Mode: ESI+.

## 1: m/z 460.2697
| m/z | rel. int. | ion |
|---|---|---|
| 460.270 | 100 | C26H38NO6+ (precursor) |
| 415.212 | 91 | C24H31O6+ loss of C2H7N |
| 397.202 | 2 |  |
| 295.118 | 3 |  |
| 281.139 | 15 | C15H21O5+ |
| 147.065 | 3 |  |
| 135.081 | 24 | C9H11O+ |
| 129.055 | 2 |  |
| 119.086 | 77 | C9H11+ |
| 107.086 | 4 | C8H11+ |
Call: Tentative composition C26H38NO6+. (p = 0.59). Observed at 45 s.

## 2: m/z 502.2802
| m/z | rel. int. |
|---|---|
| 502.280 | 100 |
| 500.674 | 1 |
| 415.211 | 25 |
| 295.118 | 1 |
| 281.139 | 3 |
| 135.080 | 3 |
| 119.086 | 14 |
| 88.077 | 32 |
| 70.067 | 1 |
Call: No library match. Ranked ion formulas (unconfirmed): C28H40NO7+ (score 0.46, explains 90%). Small ions: 119.086 C9H11+, 88.077 C4H10NO+. Observed at 45 s.

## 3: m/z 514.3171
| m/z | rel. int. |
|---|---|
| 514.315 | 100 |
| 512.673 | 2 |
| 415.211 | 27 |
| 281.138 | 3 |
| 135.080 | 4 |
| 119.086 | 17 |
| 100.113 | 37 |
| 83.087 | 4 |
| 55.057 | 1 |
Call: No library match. Ranked ion formulas (unconfirmed): C30H44NO6+ (score 0.32, explains 90%). Small ions: 119.086 C9H11+, 100.113 C6H14N+, 83.087 C6H11+. Observed at 46 s.

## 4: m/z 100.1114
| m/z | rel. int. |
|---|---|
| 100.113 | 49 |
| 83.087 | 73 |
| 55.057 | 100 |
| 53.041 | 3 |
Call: Tentative composition C6H14N+. This scan alone may not settle the call. Observed at 53 s.

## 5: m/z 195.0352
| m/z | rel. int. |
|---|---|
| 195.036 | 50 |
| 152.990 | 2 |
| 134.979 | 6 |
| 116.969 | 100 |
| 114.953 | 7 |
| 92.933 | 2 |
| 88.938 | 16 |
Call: Likely inorganic or metal-containing ion. (p = 0.80). Observed at 53 s.

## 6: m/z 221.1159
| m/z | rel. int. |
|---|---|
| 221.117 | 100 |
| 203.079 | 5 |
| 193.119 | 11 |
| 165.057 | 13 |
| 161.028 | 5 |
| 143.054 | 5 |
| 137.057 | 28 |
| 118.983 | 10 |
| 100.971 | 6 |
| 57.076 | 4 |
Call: Composition C13H17O3+; not identified further. This scan alone may not settle the call. Observed at 53 s.

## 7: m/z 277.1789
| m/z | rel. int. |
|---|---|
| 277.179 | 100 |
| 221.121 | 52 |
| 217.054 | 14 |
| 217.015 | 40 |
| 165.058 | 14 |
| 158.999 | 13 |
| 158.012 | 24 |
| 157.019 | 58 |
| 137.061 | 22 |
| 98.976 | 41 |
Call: Tentative composition C17H25O3+. This scan alone may not settle the call. Much of the strong signal is not assigned to this ion. Observed at 54 s.

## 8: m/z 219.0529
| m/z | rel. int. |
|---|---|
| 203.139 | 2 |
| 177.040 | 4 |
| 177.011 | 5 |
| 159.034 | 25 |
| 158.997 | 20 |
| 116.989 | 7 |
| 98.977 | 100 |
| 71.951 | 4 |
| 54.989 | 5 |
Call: Likely metal adduct ion. (p = 0.60). Observed at 63 s.

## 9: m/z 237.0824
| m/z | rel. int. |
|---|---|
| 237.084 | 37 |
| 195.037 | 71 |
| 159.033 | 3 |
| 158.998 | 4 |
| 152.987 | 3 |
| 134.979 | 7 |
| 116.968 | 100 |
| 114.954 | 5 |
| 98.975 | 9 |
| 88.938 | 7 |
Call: Likely calcium adduct ion: CaC8H21O3S+. (p = 0.93). Observed at 64 s.

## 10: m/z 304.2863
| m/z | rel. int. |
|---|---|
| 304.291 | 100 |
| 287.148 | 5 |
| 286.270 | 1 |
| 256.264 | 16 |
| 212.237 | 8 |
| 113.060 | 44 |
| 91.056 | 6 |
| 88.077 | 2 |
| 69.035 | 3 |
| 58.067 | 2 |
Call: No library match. Ranked ion formulas (unconfirmed): C17H38NO3+ (score 0.34, explains 54%). Observed at 69 s.

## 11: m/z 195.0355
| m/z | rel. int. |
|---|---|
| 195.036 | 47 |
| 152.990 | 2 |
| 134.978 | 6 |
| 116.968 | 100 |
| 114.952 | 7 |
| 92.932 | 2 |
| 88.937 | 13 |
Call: Likely inorganic or metal-containing ion. (p = 0.80). Observed at 76 s.

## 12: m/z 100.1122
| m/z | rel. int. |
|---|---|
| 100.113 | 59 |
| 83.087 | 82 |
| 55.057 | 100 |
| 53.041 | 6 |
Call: Composition C6H14N+; not identified further. Observed at 81 s.

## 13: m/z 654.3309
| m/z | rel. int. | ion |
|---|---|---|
| 654.330 | 17 | C33H54NO8P2+ (precursor) |
| 637.304 | 100 | C33H51O8P2+ loss of NH3 |
| 581.242 | 42 | C29H43O8P2+ loss of C4H11N |
| 525.180 | 11 | C25H35O8P2+ |
| 393.087 | 3 |  |
| 337.023 | 2 |  |
Call: Tentatively CC(C)(C)c1ccc(OP2(=O)OCC3(CO2)COP(=O)(Oc2ccc(C(C)(C)C)cc2C(C)(C)C)OC3)c(C(C)(C)C)c1 (C33H50O8P2, [M+NH4]+). (p = 0.63). Observed at 169 s.
Possible structures for C33H50O8P2 [M+NH4]+ (probability): CC(C)(C)c1ccc(OP2(=O)OCC3(CO2)COP(=O)(Oc2ccc(C(C)(C)C)cc2C(C)(C)C)OC3)c(C(C)(C)C)c1: 0.63 | something else: 0.37

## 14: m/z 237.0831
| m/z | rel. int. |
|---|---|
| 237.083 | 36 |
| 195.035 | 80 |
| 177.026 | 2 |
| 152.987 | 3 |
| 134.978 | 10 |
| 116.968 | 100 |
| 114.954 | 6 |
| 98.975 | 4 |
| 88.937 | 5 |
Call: Likely calcium adduct ion: CaC8H21O3S+. (p = 0.93). Observed at 180 s.

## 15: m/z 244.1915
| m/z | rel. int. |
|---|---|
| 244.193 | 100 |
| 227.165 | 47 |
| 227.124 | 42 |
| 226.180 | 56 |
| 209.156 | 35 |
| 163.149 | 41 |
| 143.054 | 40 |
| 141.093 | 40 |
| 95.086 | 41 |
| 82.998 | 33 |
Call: Tentative composition C13H26NO3+. Observed at 189 s.

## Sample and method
Organism: Homo sapiens
Material: cultured liver cells
Method: positive mode QTOF
Strain: Huh-7
Project: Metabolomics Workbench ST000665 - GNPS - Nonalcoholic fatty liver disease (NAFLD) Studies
Keywords: Metabolomics Workbench, ST000665, MS analysis
Repository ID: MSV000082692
